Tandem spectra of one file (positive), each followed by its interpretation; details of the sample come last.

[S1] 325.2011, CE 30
strong (>30%): 109.101 [C8H13+] 121.101 [C9H13+] 307.265 149.132 [C11H17+] 137.133 [C10H17+] 135.117 [C10H15+] 123.116 [C9H15+] 95.086 [C7H11+] 123.080 [C8H11O+] 153.128 [C10H17O+]
Assignment: Likely formula C18H28O5 ([M+H]+, ion C18H29O5+). A better scan would help confirm this. The spectrum may be mixed. Retention 1.4 min.
Chance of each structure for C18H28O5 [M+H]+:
Hymeglusin, CC(=CC(=O)O)C=C(C)CC(C)CCCCC1OC(=O)C1CO 21%
CC(C)=CCCC(C)=CCCC(C)=CCOC(C(=O)O)C(=O)O 5%
CC1CCC(O)(C(C)C)C2C=C(COC(=O)CC(=O)O)CCC12 3%
none of these 71%

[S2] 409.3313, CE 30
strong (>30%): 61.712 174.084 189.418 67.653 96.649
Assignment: Tentative composition C25H45O4+. A better scan would help confirm this. Some main peaks are unassigned, so the spectrum may be mixed. The spectrum may be mixed. Retention 1.4 min.

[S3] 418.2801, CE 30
strong (>30%): 119.085 [C9H11+] 88.112 [C5H14N+] 97.065 [C6H9O+] 113.061 404.142
Assignment: Tentative composition C21H40NO7+. A better scan would help confirm this. The spectrum may be mixed. Retention 1.4 min.

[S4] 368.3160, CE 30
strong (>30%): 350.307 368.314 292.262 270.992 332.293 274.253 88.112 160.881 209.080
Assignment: Tentative composition C22H42NO3+. A better scan would help confirm this. The spectrum may be mixed. Retention 1.4 min.

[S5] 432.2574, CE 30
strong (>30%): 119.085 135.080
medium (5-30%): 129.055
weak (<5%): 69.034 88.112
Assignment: Fragments with one fitting formula: 135.080 C9H11O+, 129.055 C6H9O3+, 119.085 C9H11+. The spectrum may be mixed. Retention 1.4 min.

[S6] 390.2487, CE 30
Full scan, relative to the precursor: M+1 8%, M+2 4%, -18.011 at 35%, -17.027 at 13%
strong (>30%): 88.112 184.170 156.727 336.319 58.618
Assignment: Tentative composition C19H36NO7+. This ion alone may not settle the call. Retention 1.4 min.

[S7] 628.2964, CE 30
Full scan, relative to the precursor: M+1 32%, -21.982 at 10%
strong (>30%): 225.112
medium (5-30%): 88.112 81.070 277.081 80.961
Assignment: Fragments with one fitting formula: 88.112 C5H14N+, 81.070 C6H9+. Retention 1.4 min.

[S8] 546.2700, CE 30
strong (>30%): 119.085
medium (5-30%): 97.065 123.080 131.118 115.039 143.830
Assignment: Fragments with one fitting formula: 131.118 C6H15N2O+, 123.080 C8H11O+, 119.085 C9H11+, 115.039 C5H7O3+, 97.065 C6H9O+. The spectrum may be mixed. Retention 1.4 min.

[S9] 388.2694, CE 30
strong (>30%): 184.170 [C11H22NO+]
medium (5-30%): 88.112 [C5H14N+]
weak (<5%): 231.095 84.081 [C5H10N+]
Assignment: Tentative composition C20H38NO6+. A better scan would help confirm this. The spectrum may be mixed. Retention 1.4 min.

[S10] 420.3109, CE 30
strong (>30%): 420.310 [precursor] 85.028 [C4H5O2+]
medium (5-30%): 60.081 [C3H10N+] 99.044 [C5H7O2+] 161.049 330.961 109.101 [C8H13+] 227.121
Assignment: Tentative composition C25H42NO4+. The spectrum may be mixed. Retention 1.4 min.

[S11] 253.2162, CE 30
strong (>30%): 109.100 [C8H13+] 123.117 [C9H15+] 137.096 [C9H13O+] 95.086 [C7H11+] 123.080 [C8H11O+] 96.939 125.121 86.122
Assignment: Tentative composition C16H29O2+. The spectrum may be mixed. Retention 1.5 min.

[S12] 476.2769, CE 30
strong (>30%): 304.263 [C20H34NO+]
medium (5-30%): 88.112 [C5H14N+] 119.086 [C9H11+]
weak (<5%): 98.903 126.079 53.902 361.653 315.908
Assignment: Tentative composition C23H43NO7P+. A better scan would help confirm this. The spectrum may be mixed. Retention 1.5 min.
Chance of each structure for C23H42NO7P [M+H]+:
GP-NAE 18:3, CCC=CCC=CCC=CCCCCCCCC(=O)NCCOP(=O)(O)OCC(O)CO 29%
none of these 71%

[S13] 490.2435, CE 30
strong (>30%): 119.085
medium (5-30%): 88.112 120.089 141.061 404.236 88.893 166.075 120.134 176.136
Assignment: Fragments with one fitting formula: 119.085 C9H11+, 88.112 C5H14N+. The spectrum may be mixed. Retention 1.5 min.

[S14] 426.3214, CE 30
strong (>30%): 88.112 [C5H14N+] 254.248 [C16H32NO+] 102.092 [C5H12NO+] 102.128 [C6H16N+] 111.926 69.981 162.079
Assignment: Tentative composition C24H44NO5+. A better scan would help confirm this. The spectrum may be mixed. Retention 1.5 min.

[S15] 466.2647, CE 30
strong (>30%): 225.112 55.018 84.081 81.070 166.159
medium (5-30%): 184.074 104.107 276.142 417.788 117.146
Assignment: Candidate ion formulas, none certain: C21H40NO10+ (77% of fragment height). If C21H40NO10+: fragment formulas: 225.112 C12H17O4+, 166.159 C11H20N+, 81.070 C6H9+, 55.018 C3H3O+. The spectrum may be mixed. Retention 1.5 min.

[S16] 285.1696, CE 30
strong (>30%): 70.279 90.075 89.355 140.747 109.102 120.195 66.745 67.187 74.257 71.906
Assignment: Tentative composition C15H25O5+. This ion alone may not settle the call. Some main peaks are unassigned, so the spectrum may be mixed. The spectrum may be mixed. Retention 1.5 min.

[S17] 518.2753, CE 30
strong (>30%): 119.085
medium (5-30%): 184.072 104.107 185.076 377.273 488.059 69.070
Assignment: Fragments with one fitting formula: 119.085 C9H11+, 104.107 C5H14NO+, 69.070 C5H9+. The spectrum may be mixed. Retention 1.5 min.

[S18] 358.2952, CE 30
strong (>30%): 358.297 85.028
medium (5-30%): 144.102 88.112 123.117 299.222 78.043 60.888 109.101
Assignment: Candidate ion formulas, none certain: C20H40NO4+ (82% of fragment height). If C20H40NO4+: fragments: 299.222 C17H31O4+, 144.102 C7H14NO2+, 123.117 C9H15+, 109.101 C8H13+, 88.112 C5H14N+, 85.028 C4H5O2+. The spectrum may be mixed. Retention 1.5 min.

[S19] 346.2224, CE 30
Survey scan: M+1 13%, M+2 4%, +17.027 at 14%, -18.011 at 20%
strong (>30%): 97.065 [C6H9O+] 88.112 [C5H14N+] 99.044 [C5H7O2+] 127.110 113.059 [C6H9O2+] 62.002 [C4N+] 126.065 233.991 52.034 115.076 [C6H11O2+]
Assignment: Tentative composition C17H32NO6+. A better scan would help confirm this. Retention 1.5 min.

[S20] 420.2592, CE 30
strong (>30%): 85.028 [C4H5O2+] 60.081 [C3H10N+]
medium (5-30%): 109.102 [C8H13+] 99.044 [C5H7O2+] 135.118 [C10H15+] 65.048
Assignment: Tentative composition C20H38NO8+. The spectrum may be mixed. Retention 1.5 min.

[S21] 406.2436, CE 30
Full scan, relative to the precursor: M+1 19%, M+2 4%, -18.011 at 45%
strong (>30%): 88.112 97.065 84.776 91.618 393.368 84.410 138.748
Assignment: Tentative composition C19H36NO8+. A better scan would help confirm this. Some main peaks are unassigned, so the spectrum may be mixed. Retention 1.5 min.

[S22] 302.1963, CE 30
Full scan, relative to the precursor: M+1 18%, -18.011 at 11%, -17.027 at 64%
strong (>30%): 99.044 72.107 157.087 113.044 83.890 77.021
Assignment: Ion formula C15H28NO5+; adduct and structure open. A better scan would help confirm this. Retention 1.5 min.

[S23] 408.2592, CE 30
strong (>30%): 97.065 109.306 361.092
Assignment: Tentative composition C19H38NO8+. A better scan would help confirm this. Some main peaks are unassigned, so the spectrum may be mixed. The spectrum may be mixed. Retention 1.5 min.

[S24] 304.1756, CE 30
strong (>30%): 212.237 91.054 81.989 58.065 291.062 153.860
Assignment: Tentative composition C14H26NO6+. A better scan would help confirm this. The spectrum may be mixed. Retention 1.5 min.

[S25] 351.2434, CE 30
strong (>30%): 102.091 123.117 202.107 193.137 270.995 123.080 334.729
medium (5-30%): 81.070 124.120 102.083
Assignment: Fragments with one fitting formula: 123.117 C9H15+, 123.080 C8H11O+, 102.091 C5H12NO+, 81.070 C6H9+. The spectrum may be mixed. Retention 1.5 min.

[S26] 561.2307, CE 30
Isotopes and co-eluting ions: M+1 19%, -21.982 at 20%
strong (>30%): 561.230 [precursor]
medium (5-30%): 225.113 [C12H17O4+] 489.208 [C24H34NaO9+ loss of C3H4O2]
weak (<5%): 527.274
Assignment: Likely formula C27H38O11 ([M+Na]+, ion C27H38NaO11+). Class: Carboxylic acids and derivatives. This ion alone may not settle the call. Retention 1.5 min.

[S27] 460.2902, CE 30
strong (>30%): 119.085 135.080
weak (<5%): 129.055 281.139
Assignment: Fragments with one fitting formula: 135.080 C9H11O+, 119.085 C9H11+. The spectrum may be mixed. Retention 1.5 min.

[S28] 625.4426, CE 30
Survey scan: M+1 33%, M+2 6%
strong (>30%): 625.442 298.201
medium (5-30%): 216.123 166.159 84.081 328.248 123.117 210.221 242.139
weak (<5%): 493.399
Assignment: Candidate ion formulas, none certain: C34H61N2O8+ (87% of fragment height). If C34H61N2O8+: assigned ions: 493.399 C29H53N2O4+, 328.248 C18H34NO4+, 298.201 C16H28NO4+, 242.139 C12H20NO4+, 216.123 C10H18NO4+, 210.221 C14H28N+, 166.159 C11H20N+, 123.117 C9H15+, 84.081 C5H10N+. Retention 1.5 min.

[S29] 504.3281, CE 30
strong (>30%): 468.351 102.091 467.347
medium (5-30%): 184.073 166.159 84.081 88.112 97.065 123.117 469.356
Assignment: Mass differences fit HCl to 468.351. Fragments with one fitting formula: 166.159 C11H20N+, 123.117 C9H15+, 102.091 C5H12NO+, 97.065 C6H9O+, 88.112 C5H14N+, 84.081 C5H10N+. The spectrum may be mixed. Retention 1.5 min.

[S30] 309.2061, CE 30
strong (>30%): 137.132 [C10H17+] 109.101 [C8H13+] 95.086 [C7H11+] 113.096 [C7H13O+] 111.080 [C7H11O+] 123.117 [C9H15+] 291.234 127.111 [C8H15O+] 179.145 55.035
Assignment: Tentative composition C18H29O4+. The spectrum may be mixed. Retention 1.5 min.
Chance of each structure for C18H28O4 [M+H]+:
4-hydroxy-6-(4-methyl-2-oxododecyl)pyran-2-one, CCCCCCCCC(C)CC(=O)Cc1cc(O)cc(=O)o1 17%
4-hydroxy-6-(2-oxotridecyl)pyran-2-one, CCCCCCCCCCCC(=O)Cc1cc(O)cc(=O)o1 12%
COC(=O)C(C=C(C)CCC1=C(C)CCCC1(C)C)C(=O)O 5%
none of these 66%

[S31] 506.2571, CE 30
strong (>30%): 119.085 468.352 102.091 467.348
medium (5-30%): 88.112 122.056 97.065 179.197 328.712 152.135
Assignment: Fragments with one fitting formula: 119.085 C9H11+, 102.091 C5H12NO+, 97.065 C6H9O+, 88.112 C5H14N+. The spectrum may be mixed. Retention 1.5 min.

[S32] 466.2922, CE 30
strong (>30%): 184.073 [C5H15NO4P+] 225.112 [C12H17O4+] 104.107 [C5H14NO+] 55.018 [C3H3O+] 81.070 [C6H9+]
medium (5-30%): 83.086 [C6H11+] 97.065 [C6H9O+] 466.293 [precursor] 84.081 [C5H10N+] 86.096 [C5H12N+]
Assignment: Tentatively the lipid LPC 14:1 (C22H44NO7P, [M+H]+). The spectrum may be mixed. Retention 1.5 min.

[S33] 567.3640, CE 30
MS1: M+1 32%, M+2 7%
strong (>30%): 567.365 [precursor]
medium (5-30%): 485.286 [C24H41N2O8+ loss of C6H10] 284.185 [C15H26NO4+] 84.081 [C5H10N+] 166.159 [C11H20N+] 285.181 [C14H25N2O4+] 123.117 [C9H15+] 63.041
weak (<5%): 202.107 [C9H16NO4+] 102.128 [C6H16N+]
Assignment: Tentative composition C30H51N2O8+. A better scan would help confirm this. Retention 1.5 min.

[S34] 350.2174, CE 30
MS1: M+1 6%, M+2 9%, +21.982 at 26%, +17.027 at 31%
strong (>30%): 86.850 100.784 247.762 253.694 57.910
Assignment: Tentative composition C16H32NO7+. A better scan would help confirm this. Some main peaks are unassigned, so the spectrum may be mixed. Retention 1.5 min.

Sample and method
Species: Caenorhabditis elegans
Mass spectrometer: Thermo Orbitrap ID-X Tribrid
Study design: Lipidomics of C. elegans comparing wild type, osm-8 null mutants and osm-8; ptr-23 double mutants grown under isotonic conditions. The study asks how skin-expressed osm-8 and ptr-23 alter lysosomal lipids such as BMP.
Time: day 1 adult
Genotype: wild type
Medium: NGM plates with OP50, 51 mM NaCl
Method: positive mode lipidomics, C18
Material: whole worms (day 1 adults)
Data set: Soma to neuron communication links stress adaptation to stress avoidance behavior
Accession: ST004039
